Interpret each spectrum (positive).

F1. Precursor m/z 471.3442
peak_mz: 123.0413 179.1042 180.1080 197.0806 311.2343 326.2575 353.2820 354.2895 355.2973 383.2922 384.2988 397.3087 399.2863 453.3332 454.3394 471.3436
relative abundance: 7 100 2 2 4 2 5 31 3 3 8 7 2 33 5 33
label: [C5H8NaO2+] [C9H16NaO2+] - - - - [C23H38NaO+] [C23H39NaO+•] - - - - - [C28H46NaO3+ loss of H2O] - [precursor]
-> Ion formula probably C28H48NaO4+. This ion alone may not settle the call. Confidence 0.72. RT = 7.6 min

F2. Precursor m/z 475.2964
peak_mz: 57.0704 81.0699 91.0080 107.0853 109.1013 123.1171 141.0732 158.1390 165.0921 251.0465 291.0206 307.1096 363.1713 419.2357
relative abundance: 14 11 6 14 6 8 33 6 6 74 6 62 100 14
label: [C4H9+] [C6H9+] - [C8H11+] [C8H13+] [C9H15+] - - - [C12H12O4P+] - [C16H20O4P+] [C20H28O4P+] [C24H36O4P+ loss of C4H8]
-> Tentatively bis(2,4-ditert-butylphenyl) hydrogen phosphate, CC(C)(C)c1ccc(OP(=O)(O)Oc2ccc(C(C)(C)C)cc2C(C)(C)C)c(C(C)(C)C)c1 (C28H43O4P, [M+H]+). Likely class: Organic phosphoric acids and derivatives. Confidence 0.56. RT = 7.7 min.
Possible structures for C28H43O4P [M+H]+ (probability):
- 0.56 bis(2,4-ditert-butylphenyl) hydrogen phosphate, CC(C)(C)c1ccc(OP(=O)(O)Oc2ccc(C(C)(C)C)cc2C(C)(C)C)c(C(C)(C)C)c1
- 0.44 something else

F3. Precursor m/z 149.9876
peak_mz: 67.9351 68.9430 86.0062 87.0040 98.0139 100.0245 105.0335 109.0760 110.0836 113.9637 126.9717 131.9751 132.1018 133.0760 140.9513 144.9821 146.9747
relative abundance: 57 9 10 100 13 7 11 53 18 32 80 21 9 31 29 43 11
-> Not annotated. RT = 7.7 min

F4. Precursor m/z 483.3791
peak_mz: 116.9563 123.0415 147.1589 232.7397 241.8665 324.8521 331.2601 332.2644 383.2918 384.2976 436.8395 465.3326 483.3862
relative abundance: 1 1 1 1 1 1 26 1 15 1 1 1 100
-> Formula candidates: C27H51N2O5+ (score 0.46, explains 57%). RT = 7.7 min

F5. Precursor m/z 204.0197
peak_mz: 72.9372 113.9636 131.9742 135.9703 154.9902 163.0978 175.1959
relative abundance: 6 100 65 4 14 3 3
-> Likely inorganic or metal-containing ion. Confidence 0.80. RT = 7.7 min

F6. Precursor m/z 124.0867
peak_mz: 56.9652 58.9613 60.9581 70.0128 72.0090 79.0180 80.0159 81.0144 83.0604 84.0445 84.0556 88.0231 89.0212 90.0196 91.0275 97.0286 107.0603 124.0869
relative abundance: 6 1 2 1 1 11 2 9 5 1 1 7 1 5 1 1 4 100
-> Ion formula probably C6H10N3+. RT = 7.7 min

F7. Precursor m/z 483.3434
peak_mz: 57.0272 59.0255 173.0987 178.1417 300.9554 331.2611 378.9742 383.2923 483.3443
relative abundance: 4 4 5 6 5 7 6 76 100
label: - - - - - [C20H36NaO2+] - [C24H40NaO2+] [precursor]
-> C29H48NaO4+; most likely C29H48O4 as [M+Na]+. No structure assigned. Confidence 0.70. RT = 7.8 min

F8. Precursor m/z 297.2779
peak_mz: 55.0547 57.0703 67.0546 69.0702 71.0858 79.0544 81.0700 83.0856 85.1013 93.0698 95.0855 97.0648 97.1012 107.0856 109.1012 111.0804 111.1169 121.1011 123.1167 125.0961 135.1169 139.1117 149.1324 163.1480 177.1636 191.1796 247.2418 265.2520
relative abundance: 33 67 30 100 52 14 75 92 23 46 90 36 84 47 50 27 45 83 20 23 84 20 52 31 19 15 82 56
label: [C4H7+] [C4H9+] [C5H7+] [C5H9+] [C5H11+] [C6H7+] [C6H9+] [C6H11+] [C6H13+] [C7H9+] [C7H11+] [C6H9O+] [C7H13+] [C8H11+] [C8H13+] [C7H11O+] [C8H15+] [C9H13+] [C9H15+] [C8H13O+] [C10H15+] [C9H15O+] [C11H17+] [C12H19+] - - [C18H31+ loss of CH6O2] [C18H33O+ loss of CH4O]
-> Tentatively the lipid FA 18:1 methyl ester (C19H36O2, [M+H]+). Confidence 0.65. RT = 7.8 min

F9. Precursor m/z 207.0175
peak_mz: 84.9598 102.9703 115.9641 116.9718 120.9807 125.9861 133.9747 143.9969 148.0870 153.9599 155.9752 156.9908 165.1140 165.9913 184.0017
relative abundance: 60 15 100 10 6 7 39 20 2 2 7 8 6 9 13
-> Likely inorganic or metal-containing ion. Confidence 0.80. RT = 7.8 min

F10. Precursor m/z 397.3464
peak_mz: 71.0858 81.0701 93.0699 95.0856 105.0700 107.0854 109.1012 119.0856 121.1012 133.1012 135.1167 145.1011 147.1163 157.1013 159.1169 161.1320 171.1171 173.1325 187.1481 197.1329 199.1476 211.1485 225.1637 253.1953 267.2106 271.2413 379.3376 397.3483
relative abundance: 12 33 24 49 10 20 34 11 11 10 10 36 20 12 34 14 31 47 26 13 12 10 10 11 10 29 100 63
label: [C5H11+] [C6H9+] [C7H9+] [C7H11+] [C8H9+] [C8H11+] [C8H13+] [C9H11+] [C9H13+] [C10H13+] [C10H15+] [C11H13+] [C11H15+] [C12H13+] [C12H15+] [C12H17+] [C13H15+] [C13H17+] [C14H19+] [C15H17+] [C15H19+] [C16H19+] [C17H21+] [C19H25+] [C20H27+] [C20H31+] - [precursor]
-> The ion is C28H45O+. Likely class: Steroids and steroid derivatives. Confidence 1.00. RT = 7.8 min

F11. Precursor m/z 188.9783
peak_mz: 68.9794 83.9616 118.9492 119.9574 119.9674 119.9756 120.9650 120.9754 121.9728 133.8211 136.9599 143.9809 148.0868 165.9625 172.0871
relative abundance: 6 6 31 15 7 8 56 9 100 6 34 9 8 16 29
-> Likely inorganic or metal-containing ion. Confidence 0.80. RT = 7.8 min

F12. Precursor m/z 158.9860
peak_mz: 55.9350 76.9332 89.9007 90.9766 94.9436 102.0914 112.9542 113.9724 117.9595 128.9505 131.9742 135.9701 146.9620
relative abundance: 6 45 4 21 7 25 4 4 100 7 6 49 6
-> Likely inorganic or metal-containing ion. Confidence 0.80. RT = 7.9 min

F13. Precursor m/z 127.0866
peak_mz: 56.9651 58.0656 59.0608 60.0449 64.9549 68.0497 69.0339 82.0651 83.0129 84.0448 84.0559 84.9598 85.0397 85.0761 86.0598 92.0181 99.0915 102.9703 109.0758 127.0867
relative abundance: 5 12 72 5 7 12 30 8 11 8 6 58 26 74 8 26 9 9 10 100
label: - [C3H8N+ loss of C3H3NO] [C2H7N2+ loss of C4H4O] [C2H6NO+ loss of C4H5N] - [C4H6N+ loss of C2H5NO] [C4H5O+ loss of C2H6N2] [C5H8N+ loss of CH3NO] - [C4H6NO+ loss of C2H5N] - - [C3H5N2O+ loss of C3H6] [C4H9N2+ loss of C2H2O] [C4H8NO+ loss of C2H3N] - [C5H11N2+ loss of CO] - [C6H9N2+ loss of H2O] [precursor]
-> Tentatively 2,4-dimethyl-4,5-dihydro-1H-pyrimidin-6-one, CC1=NC(C)CC(=O)N1 (C6H10N2O, [M+H]+). Confidence 0.62. RT = 7.9 min.
Possible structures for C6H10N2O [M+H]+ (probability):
- 0.62 2,4-dimethyl-4,5-dihydro-1H-pyrimidin-6-one, CC1=NC(C)CC(=O)N1
- 0.04 2-methyl-1,4,5,6-tetrahydro-1,3-diazepin-7-one, CC1=NCCCC(=O)N1
- 0.34 something else

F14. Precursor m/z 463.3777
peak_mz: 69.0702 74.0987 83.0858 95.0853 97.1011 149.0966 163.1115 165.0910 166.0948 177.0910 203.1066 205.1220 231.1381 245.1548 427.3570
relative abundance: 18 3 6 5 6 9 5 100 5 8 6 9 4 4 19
label: [C5H9+] - [C6H11+] [C7H11+] [C7H13+] [C10H13O+] [C11H15O+] [C10H13O2+] - [C11H13O2+] [C13H15O2+] [C13H17O2+] [C15H19O2+] - [C29H47O2+ loss of 2 H2O]
-> [M+H]+ of C29H50O4; a weak lead is Cc1c(C)c2c(c(C)c1O)CCC(C)(CCCC(C)CCCC(C)(O)CCCC(C)(C)O)O2 or something close to it. Likely class: Prenol lipids. Confidence 0.51. RT = 7.9 min.
Possible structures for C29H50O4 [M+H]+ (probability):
- 0.15 Cc1c(C)c2c(c(C)c1O)CCC(C)(CCCC(C)CCCC(C)(O)CCCC(C)(C)O)O2
- 0.05 Cc1c(C)c2c(c(C)c1O)CCC(C)(CCCC(C)CC(O)CC(C)CCCC(C)(C)O)O2
- 0.80 something else

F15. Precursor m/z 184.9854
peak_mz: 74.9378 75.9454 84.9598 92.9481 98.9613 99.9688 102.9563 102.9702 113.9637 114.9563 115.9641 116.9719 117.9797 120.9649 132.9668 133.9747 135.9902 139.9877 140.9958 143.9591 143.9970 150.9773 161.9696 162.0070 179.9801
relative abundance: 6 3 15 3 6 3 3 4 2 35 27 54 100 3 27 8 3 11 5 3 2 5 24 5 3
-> Likely inorganic or metal-containing ion. Confidence 0.80. RT = 7.9 min

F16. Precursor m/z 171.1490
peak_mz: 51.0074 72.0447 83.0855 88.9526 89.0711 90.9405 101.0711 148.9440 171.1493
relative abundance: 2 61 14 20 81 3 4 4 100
label: - [C3H6NO+ loss of C6H13N] [C6H11+ loss of C3H8N2O] - [C3H9N2O+ loss of C6H10] - [C4H9N2O+ loss of C5H10] - [precursor]
-> Tentatively 3-Cyclohexyl-1,1-dimethylurea, CN(C)C(=O)NC1CCCCC1 (C9H18N2O, [M+H]+). Confidence 0.65. RT = 7.9 min.
Possible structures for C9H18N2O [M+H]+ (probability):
- 0.65 3-Cyclohexyl-1,1-dimethylurea, CN(C)C(=O)NC1CCCCC1
- 0.35 something else

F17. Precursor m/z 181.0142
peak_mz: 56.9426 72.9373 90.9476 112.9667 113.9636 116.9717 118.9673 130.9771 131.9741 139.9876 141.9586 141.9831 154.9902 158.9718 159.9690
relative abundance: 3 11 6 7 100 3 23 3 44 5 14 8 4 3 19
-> Likely inorganic or metal-containing ion. Confidence 0.80. RT = 8.0 min

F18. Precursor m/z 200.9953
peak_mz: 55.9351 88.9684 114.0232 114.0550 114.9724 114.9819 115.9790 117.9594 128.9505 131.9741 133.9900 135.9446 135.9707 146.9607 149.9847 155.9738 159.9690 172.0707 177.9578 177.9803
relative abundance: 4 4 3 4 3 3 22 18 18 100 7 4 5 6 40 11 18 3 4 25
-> Likely inorganic or metal-containing ion. Confidence 0.80. RT = 8.0 min

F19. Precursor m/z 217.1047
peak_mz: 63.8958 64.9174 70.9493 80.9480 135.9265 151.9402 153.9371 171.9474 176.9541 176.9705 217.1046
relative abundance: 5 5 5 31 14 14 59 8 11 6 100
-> Likely inorganic or metal-containing ion. Confidence 0.80. RT = 8.0 min

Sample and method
Organism: Rattus norvegicus
Instrument: maXis
Study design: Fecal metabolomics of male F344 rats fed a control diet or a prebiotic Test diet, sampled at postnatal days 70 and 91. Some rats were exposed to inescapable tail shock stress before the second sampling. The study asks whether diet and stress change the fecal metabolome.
Material: feces
Method: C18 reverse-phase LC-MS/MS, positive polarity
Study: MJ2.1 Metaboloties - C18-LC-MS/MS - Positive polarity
Keywords: MJ2.1 metabolites
